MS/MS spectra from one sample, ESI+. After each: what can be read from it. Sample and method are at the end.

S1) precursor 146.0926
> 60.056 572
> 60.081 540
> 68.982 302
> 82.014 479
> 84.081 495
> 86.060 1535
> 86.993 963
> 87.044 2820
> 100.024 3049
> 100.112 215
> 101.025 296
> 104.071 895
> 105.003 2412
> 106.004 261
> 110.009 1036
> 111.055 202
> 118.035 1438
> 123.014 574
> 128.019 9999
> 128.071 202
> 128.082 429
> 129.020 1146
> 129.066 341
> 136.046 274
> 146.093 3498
Likely formula C5H11N3O2 ([M+H]+, ion C5H12N3O2+). Some main peaks are unassigned, so the spectrum may be mixed. Observed at 0.4 min.

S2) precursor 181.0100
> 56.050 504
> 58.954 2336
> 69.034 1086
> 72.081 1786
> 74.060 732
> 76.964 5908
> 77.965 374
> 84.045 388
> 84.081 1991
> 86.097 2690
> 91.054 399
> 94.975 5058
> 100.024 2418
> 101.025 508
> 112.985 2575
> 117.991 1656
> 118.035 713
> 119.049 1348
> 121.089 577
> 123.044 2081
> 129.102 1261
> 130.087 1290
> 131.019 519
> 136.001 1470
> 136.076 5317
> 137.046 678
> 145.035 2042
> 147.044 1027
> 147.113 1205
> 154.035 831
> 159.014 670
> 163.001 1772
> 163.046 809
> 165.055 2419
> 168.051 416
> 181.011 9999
Mass differences fit H2O to 163.001, HCl to 145.035. Fragments with one fitting formula: 69.034 C4H5O+. Observed at 0.4 min.

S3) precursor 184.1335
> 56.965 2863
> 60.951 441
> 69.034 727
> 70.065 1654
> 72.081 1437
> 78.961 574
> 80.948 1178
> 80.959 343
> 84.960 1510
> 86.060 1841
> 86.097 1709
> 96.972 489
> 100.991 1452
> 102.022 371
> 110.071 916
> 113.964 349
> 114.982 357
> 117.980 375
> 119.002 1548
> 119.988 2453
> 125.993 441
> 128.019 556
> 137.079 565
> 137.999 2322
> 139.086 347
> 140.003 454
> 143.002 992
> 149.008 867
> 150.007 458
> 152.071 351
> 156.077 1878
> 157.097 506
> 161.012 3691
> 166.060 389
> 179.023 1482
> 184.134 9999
Best ion formula, uncertain: C10H18NO2+. Some main peaks are unassigned, so the spectrum may be mixed. Observed at 0.4 min.

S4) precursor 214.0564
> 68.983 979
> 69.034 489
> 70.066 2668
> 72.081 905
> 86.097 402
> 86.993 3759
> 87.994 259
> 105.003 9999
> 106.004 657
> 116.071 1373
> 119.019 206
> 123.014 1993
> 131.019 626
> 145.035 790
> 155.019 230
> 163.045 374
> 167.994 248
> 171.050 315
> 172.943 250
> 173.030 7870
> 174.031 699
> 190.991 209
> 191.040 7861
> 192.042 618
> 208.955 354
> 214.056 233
Unknown. Observed at 0.4 min.

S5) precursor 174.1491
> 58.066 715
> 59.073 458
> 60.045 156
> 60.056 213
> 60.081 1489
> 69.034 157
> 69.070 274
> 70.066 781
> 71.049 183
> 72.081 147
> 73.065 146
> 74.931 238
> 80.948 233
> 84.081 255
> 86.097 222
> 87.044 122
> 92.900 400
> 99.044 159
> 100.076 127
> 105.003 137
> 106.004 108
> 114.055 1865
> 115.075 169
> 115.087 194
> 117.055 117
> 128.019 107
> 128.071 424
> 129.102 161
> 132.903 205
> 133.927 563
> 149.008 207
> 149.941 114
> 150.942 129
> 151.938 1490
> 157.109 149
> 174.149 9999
Composition C9H20NO2+; not identified further. Observed at 0.5 min.

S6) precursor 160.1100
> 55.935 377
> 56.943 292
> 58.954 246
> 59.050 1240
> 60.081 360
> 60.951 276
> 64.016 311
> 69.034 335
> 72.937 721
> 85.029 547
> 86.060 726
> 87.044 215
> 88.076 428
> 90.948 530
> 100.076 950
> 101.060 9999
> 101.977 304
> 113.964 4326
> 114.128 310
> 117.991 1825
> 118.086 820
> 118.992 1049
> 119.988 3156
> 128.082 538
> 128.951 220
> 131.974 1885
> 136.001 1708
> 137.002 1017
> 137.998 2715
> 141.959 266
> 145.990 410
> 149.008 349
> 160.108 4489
Likely formula C6H13N3O2 ([M+H]+, ion C6H14N3O2+). Observed at 0.5 min.

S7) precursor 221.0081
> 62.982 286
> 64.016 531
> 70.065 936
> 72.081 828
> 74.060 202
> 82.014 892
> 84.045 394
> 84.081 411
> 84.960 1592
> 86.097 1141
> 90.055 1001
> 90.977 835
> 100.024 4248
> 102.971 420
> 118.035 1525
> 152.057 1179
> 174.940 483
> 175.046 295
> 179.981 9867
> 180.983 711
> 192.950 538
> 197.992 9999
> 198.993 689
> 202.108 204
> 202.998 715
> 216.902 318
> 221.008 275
Unknown. Observed at 0.5 min.

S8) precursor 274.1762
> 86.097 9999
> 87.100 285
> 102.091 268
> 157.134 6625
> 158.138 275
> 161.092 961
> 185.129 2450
Likely formula C12H23N3O4 ([M+H]+, ion C12H24N3O4+). Observed at 0.5 min.
Peak assignments: 86.097 = C5H12N+; 157.134 = C8H17N2O+; 161.092 = C6H13N2O3+; 185.129 = C9H17N2O2+
Structure candidates for C12H23N3O4 [M+H]+, most likely first: 0.13 Ile-Ala-Ala, CCC(C)C(N)C(=O)NC(C)C(=O)NC(C)C(=O)O; 0.07 Leu-Ala-Ala, CC(C)CC(N)C(=O)NC(C)C(=O)NC(C)C(=O)O; 0.05 Ala-Ile-Ala, CCC(C)C(NC(=O)C(C)N)C(=O)NC(C)C(=O)O; 0.03 Ala-Leu-Ala, CC(C)CC(NC(=O)C(C)N)C(=O)NC(C)C(=O)O; 0.72 none of these

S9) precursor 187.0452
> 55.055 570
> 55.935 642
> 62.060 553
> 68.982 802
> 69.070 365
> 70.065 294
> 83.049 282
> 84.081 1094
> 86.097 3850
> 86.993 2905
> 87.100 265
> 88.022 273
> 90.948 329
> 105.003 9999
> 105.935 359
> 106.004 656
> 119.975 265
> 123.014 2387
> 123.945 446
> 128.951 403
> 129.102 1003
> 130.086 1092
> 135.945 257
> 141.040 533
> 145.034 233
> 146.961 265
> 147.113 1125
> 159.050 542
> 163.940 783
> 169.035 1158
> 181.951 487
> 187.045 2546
Mass differences fit H2O to 169.035. Observed at 0.5 min.

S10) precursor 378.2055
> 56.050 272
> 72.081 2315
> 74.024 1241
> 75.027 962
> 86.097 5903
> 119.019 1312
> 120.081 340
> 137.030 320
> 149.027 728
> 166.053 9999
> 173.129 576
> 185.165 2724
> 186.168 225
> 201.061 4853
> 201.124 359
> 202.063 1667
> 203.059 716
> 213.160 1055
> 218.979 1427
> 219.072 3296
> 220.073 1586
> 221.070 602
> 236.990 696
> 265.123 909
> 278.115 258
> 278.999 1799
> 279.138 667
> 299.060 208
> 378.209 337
Likely formula C16H31N3O5S ([M+H]+, ion C16H32N3O5S+). Likely class: Polypeptides. Observed at 0.5 min.
Peak assignments: 72.081 = C4H10N+; 74.024 = C2H4NO2+; 75.027 = C3H7S+; 86.097 = C5H12N+; 149.027 = C5H9O3S+; 166.053 = C5H12NO3S+; 173.129 = C8H17N2O2+; 185.165 = C10H21N2O+; 201.061 = C12H11NS+•; 213.160 = C11H21N2O2+; 265.123 = C10H21N2O4S+; 279.138 = C11H23N2O4S+; 378.209 = precursor
Structure candidates for C16H31N3O5S [M+H]+, most likely first: 0.12 CC(C)CC(N)C(=O)NC(C(=O)NC(CCS(C)=O)C(=O)O)C(C)C (in silico); 0.07 CCC(C)C(N)C(=O)NC(C(=O)NC(CCS(C)=O)C(=O)O)C(C)C (in silico); 0.81 none of these

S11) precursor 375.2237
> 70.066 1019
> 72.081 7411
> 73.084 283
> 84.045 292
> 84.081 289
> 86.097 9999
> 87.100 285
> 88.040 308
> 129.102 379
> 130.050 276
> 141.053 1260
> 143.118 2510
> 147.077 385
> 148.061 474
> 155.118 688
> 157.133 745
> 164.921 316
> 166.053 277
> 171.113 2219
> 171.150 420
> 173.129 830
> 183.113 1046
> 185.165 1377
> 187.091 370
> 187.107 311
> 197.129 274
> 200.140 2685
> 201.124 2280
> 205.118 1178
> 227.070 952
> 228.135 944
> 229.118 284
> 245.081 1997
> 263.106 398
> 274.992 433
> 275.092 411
Best ion formula, uncertain: C16H31N4O6+. Another ion of the same compound would help confirm this. Observed at 0.6 min.
Peak assignments: 70.066 = C4H8N+; 72.081 = C4H10N+; 86.097 = C5H12N+; 141.053 = C5H7N3O2+•; 143.118 = C7H15N2O+; 148.061 = C5H10NO4+; 155.118 = C8H15N2O+; 157.133 = C8H17N2O+; 171.113 = C8H15N2O2+; 171.150 = C9H19N2O+; 173.129 = C8H17N2O2+; 183.113 = C9H15N2O2+; 185.165 = C10H21N2O+; 200.140 = C9H18N3O2+; 201.124 = C9H17N2O3+; 205.118 = C8H17N2O4+; 228.135 = C10H18N3O3+

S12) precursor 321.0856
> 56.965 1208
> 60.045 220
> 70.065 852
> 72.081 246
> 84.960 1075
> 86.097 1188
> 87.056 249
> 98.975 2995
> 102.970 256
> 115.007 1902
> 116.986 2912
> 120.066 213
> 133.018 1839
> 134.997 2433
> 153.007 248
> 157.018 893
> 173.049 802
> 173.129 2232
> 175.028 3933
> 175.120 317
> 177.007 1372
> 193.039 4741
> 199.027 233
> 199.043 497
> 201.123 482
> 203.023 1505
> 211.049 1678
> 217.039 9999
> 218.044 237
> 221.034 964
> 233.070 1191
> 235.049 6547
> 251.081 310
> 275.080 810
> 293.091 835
Likely calcium adduct ion: CaC11H21O8+. Observed at 0.6 min.

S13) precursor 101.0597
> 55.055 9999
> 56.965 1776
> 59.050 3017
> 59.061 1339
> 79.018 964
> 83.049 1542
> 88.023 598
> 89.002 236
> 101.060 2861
Tentatively 5-valerolactone, O=C1CCCCO1 (C5H8O2, [M+H]+). Observed at 0.6 min.
Peak assignments: 55.055 = C4H7+; 59.050 = C3H7O+; 83.049 = C5H7O+; 101.060 = precursor
Structure candidates for C5H8O2 [M+H]+, most likely first: 0.62 5-valerolactone, O=C1CCCCO1; 0.05 Gamma-Valerolactone, CC1CCC(=O)O1; 0.33 none of these

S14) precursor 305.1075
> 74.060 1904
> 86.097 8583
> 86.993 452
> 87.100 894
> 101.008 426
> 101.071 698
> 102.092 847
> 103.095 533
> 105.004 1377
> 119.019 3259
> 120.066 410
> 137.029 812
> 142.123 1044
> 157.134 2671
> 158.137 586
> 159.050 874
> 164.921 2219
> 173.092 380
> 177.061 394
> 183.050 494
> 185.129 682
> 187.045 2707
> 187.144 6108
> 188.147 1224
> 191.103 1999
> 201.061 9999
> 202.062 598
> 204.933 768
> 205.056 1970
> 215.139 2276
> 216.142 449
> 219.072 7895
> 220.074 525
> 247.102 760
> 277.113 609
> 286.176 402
Fragments with one fitting formula: 101.071 C4H9N2O+, 86.097 C5H12N+, 74.060 C3H8NO+. Ranked ion formulas (unconfirmed): C12H22N2O3PS+ 0.09. Observed at 0.6 min.

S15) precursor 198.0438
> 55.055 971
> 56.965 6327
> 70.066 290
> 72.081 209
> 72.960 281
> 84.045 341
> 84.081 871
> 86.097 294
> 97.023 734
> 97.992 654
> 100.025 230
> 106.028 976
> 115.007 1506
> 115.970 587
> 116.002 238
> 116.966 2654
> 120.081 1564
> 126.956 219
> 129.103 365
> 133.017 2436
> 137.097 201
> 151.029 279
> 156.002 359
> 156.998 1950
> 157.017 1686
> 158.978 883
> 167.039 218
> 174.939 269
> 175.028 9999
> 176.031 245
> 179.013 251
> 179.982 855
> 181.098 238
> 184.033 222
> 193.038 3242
Likely calcium adduct ion: CaC7H12NO3+. Observed at 0.6 min.

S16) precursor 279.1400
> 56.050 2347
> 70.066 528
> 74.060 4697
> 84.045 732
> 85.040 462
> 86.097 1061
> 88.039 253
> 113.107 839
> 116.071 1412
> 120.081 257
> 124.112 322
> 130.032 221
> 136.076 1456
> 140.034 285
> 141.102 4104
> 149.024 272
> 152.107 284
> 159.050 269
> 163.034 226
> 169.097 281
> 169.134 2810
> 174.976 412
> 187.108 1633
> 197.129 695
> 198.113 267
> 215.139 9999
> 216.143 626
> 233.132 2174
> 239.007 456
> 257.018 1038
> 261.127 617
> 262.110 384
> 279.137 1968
Fragments with one fitting formula: 74.060 C3H8NO+, 70.066 C4H8N+, 56.050 C3H6N+. Observed at 0.6 min.

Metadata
Source given for the study: environmental samples
Acquired on: Q Exactive
Preparation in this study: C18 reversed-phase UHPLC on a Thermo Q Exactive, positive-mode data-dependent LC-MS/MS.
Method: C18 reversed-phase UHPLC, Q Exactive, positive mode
Title: EMP 500 Metabolomics
Keywords: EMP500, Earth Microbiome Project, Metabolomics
